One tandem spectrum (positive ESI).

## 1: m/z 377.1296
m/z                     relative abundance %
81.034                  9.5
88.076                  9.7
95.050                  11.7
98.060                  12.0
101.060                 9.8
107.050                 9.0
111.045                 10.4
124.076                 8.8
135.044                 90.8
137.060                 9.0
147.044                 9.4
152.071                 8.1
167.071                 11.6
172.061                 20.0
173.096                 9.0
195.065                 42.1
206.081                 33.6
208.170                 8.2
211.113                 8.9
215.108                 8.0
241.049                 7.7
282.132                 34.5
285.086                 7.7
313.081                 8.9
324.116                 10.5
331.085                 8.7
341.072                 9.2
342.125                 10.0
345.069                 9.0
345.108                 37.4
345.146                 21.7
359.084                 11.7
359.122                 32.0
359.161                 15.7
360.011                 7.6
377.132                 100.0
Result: Fragments with one fitting formula: 152.071 C8H10NO2+, 111.045 C6H7O2+, 107.050 C7H7O+, 101.060 C5H9O2+, 95.050 C6H7O+, 88.076 C4H10NO+, 81.034 C5H5O+. It comes off at 2.9 min.

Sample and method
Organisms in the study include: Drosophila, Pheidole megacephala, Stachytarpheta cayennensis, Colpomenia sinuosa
Mass spectrometer: Q Exactive
Material: seawater dissolved organic matter
Extract: methanol (100%)
Latitude and longitude as deposited: 21.63 N, 158.04 W
Method: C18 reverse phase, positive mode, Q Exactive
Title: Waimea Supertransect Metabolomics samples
